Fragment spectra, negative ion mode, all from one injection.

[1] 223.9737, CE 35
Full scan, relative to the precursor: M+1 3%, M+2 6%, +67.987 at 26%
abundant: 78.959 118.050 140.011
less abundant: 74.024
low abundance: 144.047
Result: Likely inorganic or metal-containing ion. This scan alone may not settle the call. Confidence 0.78. Observed at 0.7 min.

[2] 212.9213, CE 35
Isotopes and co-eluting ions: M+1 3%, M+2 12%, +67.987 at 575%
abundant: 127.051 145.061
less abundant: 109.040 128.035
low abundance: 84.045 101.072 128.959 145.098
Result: Unknown. Observed at 0.6 min.

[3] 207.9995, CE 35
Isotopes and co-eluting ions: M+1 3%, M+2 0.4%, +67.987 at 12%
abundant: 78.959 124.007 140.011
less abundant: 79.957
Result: Composition C3H8NNaO6P-; not identified further. This ion alone may not settle the call. Confidence 0.96. Observed at 0.7 min.
Peak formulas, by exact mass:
140.011 C2H7NO4P- (loss of CHNaO2)
78.959 O3P-

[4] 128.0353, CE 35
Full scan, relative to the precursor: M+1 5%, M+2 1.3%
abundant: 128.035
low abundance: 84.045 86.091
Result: Composition C5H6NO3-; not identified further. This scan alone may not settle the call. Confidence 0.97. Observed at 0.7 min.
Peak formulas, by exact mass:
128.035 C5H6NO3- (precursor)
84.045 C4H6NO- (loss of CO2)

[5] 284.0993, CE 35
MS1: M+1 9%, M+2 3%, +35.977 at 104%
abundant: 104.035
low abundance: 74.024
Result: Likely formula C9H19NO9 ([M-H]-, ion C9H18NO9-). Class: Carboxylic acids and derivatives. Confidence 0.84. Observed at 0.7 min.
Structure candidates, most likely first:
NC(CO)C(=O)OC(O)C(O)C(O)C(O)C(O)CO as [M-H]- (in silico), p=0.16
NC(CO)C(=O)OCC(O)C(O)C(O)CO as [M+HCOO]-, p=0.07
none of these, p=0.77
Peak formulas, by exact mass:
104.035 C3H6NO3-

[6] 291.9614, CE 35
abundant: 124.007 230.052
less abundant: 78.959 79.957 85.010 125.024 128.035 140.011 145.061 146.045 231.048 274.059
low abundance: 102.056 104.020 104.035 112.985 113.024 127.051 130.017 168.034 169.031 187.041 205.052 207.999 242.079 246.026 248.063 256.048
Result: Candidate ion formulas, none certain: C10H8Cl2NO3S-, score 0.12. The spectrum may be mixed. Observed at 0.7 min.

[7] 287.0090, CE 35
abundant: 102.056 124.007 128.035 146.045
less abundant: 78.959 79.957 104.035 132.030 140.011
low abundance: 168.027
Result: Unknown. The spectrum may be mixed. Observed at 0.7 min.

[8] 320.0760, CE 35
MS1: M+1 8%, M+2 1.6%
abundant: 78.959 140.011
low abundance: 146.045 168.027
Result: Likely formula C9H19NO9 ([M+Cl]-, ion C9H19ClNO9-). This ion alone may not settle the call. Confidence 0.77. Observed at 0.7 min.
Peak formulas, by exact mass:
140.011 C3H7ClNO3-
78.959 CClO2-

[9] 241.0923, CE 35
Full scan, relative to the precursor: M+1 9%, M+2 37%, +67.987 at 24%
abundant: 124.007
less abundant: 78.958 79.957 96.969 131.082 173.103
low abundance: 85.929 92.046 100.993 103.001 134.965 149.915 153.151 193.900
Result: Composition C7H14N4NaO4-; not identified further. This ion alone may not settle the call. Some main peaks are unassigned, so the spectrum may be mixed. Observed at 0.7 min.

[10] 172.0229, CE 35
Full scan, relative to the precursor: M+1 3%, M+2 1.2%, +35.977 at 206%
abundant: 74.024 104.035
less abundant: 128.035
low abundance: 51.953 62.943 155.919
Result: Likely SERINE, NC(CO)C(=O)O (C3H7NO3, [M-H+HCOONa]-). Class: Carboxylic acids and derivatives. This ion alone may not settle the call. Confidence 0.82. Observed at 0.7 min.
Peak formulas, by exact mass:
104.035 C3H6NO3- (loss of CHNaO2)
74.024 C2H4NO2- glycinate

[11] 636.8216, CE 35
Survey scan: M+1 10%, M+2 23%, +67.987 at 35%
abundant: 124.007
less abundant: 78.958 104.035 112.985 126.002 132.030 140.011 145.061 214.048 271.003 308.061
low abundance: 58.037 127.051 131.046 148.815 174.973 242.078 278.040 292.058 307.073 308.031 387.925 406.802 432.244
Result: Likely inorganic or metal-containing ion. This scan alone may not settle the call. Confidence 0.78. Observed at 0.7 min.

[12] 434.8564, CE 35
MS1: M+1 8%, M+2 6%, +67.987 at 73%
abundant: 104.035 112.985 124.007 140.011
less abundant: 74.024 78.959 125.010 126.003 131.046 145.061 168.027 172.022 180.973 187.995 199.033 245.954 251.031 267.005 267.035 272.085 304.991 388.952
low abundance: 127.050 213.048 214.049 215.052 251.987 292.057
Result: Unknown. Observed at 0.6 min.

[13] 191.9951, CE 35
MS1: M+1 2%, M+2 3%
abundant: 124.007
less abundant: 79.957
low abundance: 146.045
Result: Likely Taurine, NCCS(=O)(=O)O (C2H7NO3S, [M-H+HCOONa]-). This ion alone may not settle the call. Confidence 0.74. Observed at 0.7 min.
Peak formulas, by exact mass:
124.007 C2H6NO3S- taurine

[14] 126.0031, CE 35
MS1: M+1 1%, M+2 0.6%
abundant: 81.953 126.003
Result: Likely inorganic or metal-containing ion. Confidence 0.80. Observed at 0.7 min.

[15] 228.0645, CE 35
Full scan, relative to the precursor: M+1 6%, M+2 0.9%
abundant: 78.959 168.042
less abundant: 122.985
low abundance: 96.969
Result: Likely Phosphocholine, C[N+](C)(C)CCOP(=O)([O-])O (C5H14NO4P, [M+HCOO]-). Confidence 0.88. Observed at 0.7 min.
Structure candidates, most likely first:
Phosphocholine, C[N+](C)(C)CCOP(=O)([O-])O as [M+HCOO]-, p=0.88
Demanyl phosphate, CN(C)CCOP(=O)(O)O as [M+CH3COO]-, p=0.03
none of these, p=0.09
Peak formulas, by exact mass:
168.042 C4H11NO4P- (piece *[N+](C)(C)CCOP(=O)([O-])O)
122.985 C2H4O4P-
78.959 O3P- metaphosphate

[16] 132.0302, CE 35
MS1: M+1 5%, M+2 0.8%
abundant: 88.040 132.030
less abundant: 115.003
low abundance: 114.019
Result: [M-H]- of C4H7NO4; best candidate, uncertain: Aspartic acid, NC(CC(=O)O)C(=O)O. Class: Carboxylic acids and derivatives. Confidence 0.55. Observed at 0.7 min.
Structure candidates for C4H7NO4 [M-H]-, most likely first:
Aspartic acid, NC(CC(=O)O)C(=O)O, p=0.55
none of these, p=0.45
Peak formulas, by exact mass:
132.030 C4H6NO4- (precursor)
115.003 C4H3O4- (loss of NH3)
114.019 C4H4NO3- (loss of H2O)
88.040 C3H6NO2- (loss of CO2)

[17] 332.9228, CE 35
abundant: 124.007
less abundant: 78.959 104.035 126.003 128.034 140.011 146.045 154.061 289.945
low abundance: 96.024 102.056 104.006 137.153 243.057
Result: Not annotated. The spectrum may be mixed. Observed at 0.7 min.

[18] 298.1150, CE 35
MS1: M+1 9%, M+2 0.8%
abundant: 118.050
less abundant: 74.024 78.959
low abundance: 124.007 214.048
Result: Composition C10H20NO9-; not identified further. This scan alone may not settle the call. Confidence 0.97. Observed at 0.7 min.
Structure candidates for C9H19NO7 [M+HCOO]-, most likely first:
CC(O)C(N)C(=O)OCC(O)C(O)C(O)CO (in silico), p=0.14
none of these, p=0.86
Peak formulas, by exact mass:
118.050 C4H8NO3-
74.024 C2H4NO2-

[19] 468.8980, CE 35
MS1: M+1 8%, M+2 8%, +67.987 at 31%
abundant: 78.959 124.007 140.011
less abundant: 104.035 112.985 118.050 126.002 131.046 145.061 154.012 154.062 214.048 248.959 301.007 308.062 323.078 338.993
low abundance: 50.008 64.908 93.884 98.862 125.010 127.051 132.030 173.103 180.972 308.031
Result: Unknown. Observed at 0.6 min.

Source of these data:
Species: Homo sapiens
Mass spectrometer: Thermo Fusion Tribrid Orbitrap
Preparation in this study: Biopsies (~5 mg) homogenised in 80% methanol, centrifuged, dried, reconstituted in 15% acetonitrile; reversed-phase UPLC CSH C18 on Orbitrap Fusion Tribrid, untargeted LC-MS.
Sample metadata: clinical group: non-IBD control; treatment: none (non-IBD control); material: colon biopsy; factor: Control; sample source: Biopsy
Data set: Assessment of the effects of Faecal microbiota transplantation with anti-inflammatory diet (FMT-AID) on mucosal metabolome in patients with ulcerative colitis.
